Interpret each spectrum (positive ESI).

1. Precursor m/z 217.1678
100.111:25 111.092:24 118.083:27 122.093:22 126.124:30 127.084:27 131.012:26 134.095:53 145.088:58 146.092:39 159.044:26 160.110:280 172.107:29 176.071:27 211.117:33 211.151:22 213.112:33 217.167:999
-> Ion formula probably C14H21N2+. tR 2.2 min. Energy setting: 15.

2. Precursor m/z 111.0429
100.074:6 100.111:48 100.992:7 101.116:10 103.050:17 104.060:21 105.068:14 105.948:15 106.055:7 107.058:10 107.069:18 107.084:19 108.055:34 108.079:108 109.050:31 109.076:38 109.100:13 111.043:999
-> Ion formula probably C6H7O2+. Possibly formed in the source. tR 1.9 min. Energy setting: 6.

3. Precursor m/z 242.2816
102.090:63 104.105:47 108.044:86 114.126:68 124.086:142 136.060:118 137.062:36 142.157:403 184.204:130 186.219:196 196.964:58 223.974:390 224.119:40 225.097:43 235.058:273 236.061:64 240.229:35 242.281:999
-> Ion formula probably C16H36N+. tR 2.0 min. Energy setting: 17.

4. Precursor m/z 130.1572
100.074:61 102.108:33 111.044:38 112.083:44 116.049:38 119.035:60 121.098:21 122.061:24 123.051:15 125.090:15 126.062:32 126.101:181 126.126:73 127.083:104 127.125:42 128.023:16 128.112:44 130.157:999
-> Formula: undetermined. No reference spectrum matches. tR 2.1 min. Energy setting: 8.

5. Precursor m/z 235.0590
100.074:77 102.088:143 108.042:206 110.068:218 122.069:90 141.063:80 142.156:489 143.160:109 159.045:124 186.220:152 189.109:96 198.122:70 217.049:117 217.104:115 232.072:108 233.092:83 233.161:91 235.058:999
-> Precursor loses H2O to 217.049. Formula: undetermined. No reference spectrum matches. tR 2.0 min. Energy setting: 16.

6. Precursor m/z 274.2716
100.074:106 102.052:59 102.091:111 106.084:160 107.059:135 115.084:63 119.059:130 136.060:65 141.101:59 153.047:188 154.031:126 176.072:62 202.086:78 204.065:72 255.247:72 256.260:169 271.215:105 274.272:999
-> Ion formula probably C16H36NO2+. tR 1.8 min. Energy setting: 19.

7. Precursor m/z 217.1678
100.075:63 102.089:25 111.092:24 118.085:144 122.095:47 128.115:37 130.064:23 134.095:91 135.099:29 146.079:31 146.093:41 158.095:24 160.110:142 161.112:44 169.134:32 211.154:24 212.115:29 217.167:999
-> Precursor loses C3H9N to 158.095. By mass alone: 160.110 C11H14N+, 158.095 C11H12N+, 134.095 C9H12N+, 130.064 C9H8N+, 122.095 C8H12N+. Possible markers: 130.064 (indole methylene). Formula: undetermined. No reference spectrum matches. tR 1.8 min. Energy setting: 15.

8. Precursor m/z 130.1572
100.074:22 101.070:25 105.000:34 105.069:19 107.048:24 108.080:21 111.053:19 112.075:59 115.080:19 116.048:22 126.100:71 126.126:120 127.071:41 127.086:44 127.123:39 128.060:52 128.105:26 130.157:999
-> Formula: undetermined. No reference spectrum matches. tR 2.2 min. Energy setting: 8.

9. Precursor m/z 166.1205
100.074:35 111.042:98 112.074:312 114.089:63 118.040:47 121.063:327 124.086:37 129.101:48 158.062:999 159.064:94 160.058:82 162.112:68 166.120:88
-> Precursor loses C2H7N to 121.063. Formula: undetermined. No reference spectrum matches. tR 2.1 min. Energy setting: 11.

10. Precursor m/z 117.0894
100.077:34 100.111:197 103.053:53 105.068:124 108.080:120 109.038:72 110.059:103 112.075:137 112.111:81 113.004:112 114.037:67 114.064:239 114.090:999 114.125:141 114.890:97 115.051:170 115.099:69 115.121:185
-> Formula: undetermined. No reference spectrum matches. tR 2.1 min. Energy setting: 6.9.

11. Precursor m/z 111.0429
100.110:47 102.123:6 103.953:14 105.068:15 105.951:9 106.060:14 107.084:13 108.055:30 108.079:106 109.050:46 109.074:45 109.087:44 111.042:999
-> Ion formula probably C6H7O2+. Possibly formed in the source. tR 2.2 min. Energy setting: 6.

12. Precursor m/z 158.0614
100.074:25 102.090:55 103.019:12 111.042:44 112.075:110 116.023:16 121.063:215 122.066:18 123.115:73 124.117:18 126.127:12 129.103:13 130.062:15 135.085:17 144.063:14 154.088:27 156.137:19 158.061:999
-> Formula: undetermined. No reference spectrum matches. The spectrum may be mixed. tR 2.0 min. Energy setting: 10.

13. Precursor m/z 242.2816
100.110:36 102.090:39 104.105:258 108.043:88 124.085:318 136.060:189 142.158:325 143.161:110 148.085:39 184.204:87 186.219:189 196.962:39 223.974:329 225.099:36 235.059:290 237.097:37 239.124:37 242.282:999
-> The ion is C16H36N+. Much of the strong signal is not assigned to this ion. tR 2.2 min. Energy setting: 17.

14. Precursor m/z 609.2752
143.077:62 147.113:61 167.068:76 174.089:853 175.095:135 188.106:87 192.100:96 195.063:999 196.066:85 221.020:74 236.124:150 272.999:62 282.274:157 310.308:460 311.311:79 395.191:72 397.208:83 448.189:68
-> Reserpine, COC(=O)C1C2CC3c4[nH]c5cc(OC)ccc5c4CCN3CC2CC(OC(=O)c2cc(OC)c(OC)c(OC)c2)C1OC or a close isomer (C33H40N2O9, [M+H]+). tR 2.0 min. Energy setting: 46.

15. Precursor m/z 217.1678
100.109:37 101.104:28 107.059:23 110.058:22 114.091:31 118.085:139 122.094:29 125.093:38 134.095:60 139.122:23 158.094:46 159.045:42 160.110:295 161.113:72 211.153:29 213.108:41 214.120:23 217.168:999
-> Precursor loses C3H9N to 158.094. By mass alone: 160.110 C11H14N+, 139.122 C8H15N2+, 134.095 C9H12N+, 107.059 C6H7N2+. Formula: undetermined. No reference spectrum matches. tR 2.0 min. Energy setting: 15.

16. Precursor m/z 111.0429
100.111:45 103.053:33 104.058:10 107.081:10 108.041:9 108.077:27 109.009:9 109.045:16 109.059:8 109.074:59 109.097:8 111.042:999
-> Ion formula probably C6H7O2+. Possibly formed in the source. tR 2.1 min. Energy setting: 6.

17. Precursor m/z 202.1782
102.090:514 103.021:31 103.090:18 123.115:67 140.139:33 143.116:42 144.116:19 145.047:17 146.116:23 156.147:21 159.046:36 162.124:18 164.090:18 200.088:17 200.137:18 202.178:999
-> [M+H]+ of C11H23NO2; a weak lead is 4-Hydroxy-1-(2-hydroxyethyl)-2,2,6,6-tetramethylpiperidine, CC1(C)CC(O)CC(C)(C)N1CCO or something close to it. This scan alone may not settle the call. Confidence 0.59. tR 2.0 min. Energy setting: 14.
Ranked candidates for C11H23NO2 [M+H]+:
- 4-Hydroxy-1-(2-hydroxyethyl)-2,2,6,6-tetramethylpiperidine, CC1(C)CC(O)CC(C)(C)N1CCO, p=0.39
- not listed, p=0.61
Annotated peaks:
- 102.090 C5H12NO+
- 146.116 C7H16NO2+ loss of C4H8
- 202.178 C11H24NO2+ (precursor)

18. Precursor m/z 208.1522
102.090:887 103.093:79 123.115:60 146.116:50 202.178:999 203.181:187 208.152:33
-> Ion formula probably C9H22NO4+. This scan alone may not settle the call. Much of the strong signal is not assigned to this ion. tR 1.8 min. Energy setting: 14.

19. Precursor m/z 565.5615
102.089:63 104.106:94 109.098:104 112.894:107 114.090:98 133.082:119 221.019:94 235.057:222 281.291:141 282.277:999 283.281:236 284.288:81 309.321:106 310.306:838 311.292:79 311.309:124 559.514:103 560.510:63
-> [M+H]+ of C36H72N2O2; a weak lead is N-[2-(hexadecanoylamino)ethyl]octadecanamide, CCCCCCCCCCCCCCCCCC(=O)NCCNC(=O)CCCCCCCCCCCCCCC or something close to it. Likely class: Fatty Acyls. Confidence 0.63. tR 2.1 min. Energy setting: 43.
Ranked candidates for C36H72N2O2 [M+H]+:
- N-[2-(hexadecanoylamino)ethyl]octadecanamide, CCCCCCCCCCCCCCCCCC(=O)NCCNC(=O)CCCCCCCCCCCCCCC, p=0.63
- not listed, p=0.37
Annotated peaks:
- 104.106 C5H14NO+
- 114.090 C6H12NO+
- 282.277 C18H36NO+
- 310.306 C20H40NO+
- 311.292 C20H39O2+

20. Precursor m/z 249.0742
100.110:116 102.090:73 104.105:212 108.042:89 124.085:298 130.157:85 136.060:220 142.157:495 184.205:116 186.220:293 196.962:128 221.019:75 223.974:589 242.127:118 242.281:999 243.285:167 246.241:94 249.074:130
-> By mass alone: 124.085 C6H10N3+. Formula: undetermined. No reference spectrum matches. tR 2.1 min. Energy setting: 17.

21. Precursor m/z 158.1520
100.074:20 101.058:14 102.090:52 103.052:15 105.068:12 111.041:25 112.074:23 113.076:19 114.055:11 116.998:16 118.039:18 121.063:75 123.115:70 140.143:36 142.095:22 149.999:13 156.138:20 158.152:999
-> Ion formula probably C9H20NO+. This scan alone may not settle the call. tR 2.1 min. Energy setting: 10.

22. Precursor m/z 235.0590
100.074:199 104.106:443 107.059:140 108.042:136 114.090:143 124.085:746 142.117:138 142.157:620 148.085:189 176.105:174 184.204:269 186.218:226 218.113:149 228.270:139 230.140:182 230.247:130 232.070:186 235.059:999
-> Formula: undetermined. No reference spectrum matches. tR 2.1 min. Energy setting: 16.

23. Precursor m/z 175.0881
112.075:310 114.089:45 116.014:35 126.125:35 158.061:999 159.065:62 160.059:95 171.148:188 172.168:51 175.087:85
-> Precursor loses NH3 to 158.061. Tentative formulas, best first: C7H15N2OS+, score 0.22. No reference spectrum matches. tR 2.0 min. Energy setting: 12.

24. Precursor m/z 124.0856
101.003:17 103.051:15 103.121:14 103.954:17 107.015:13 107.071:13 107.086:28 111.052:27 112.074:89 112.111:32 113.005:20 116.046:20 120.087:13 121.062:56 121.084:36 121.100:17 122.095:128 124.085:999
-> Formula: undetermined. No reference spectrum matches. tR 2.1 min. Energy setting: 7.

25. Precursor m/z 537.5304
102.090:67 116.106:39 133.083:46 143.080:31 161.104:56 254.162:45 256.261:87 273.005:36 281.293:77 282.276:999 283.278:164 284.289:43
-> The ion is C34H69N2O2+. This scan alone may not settle the call. Confidence 0.98. tR 2.1 min. Energy setting: 41.
Annotated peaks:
- 102.090 C5H12NO+
- 256.261 C16H34NO+
- 281.293 C18H37N2+
- 282.276 C18H36NO+

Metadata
Species: Homo sapiens
Mass spectrometer: Agilent 6550 QTOF
Method: HILIC positive mode
Material: follicular fluid
Run details: fertility status: Control; sample source: Follicular fluid
Dataset: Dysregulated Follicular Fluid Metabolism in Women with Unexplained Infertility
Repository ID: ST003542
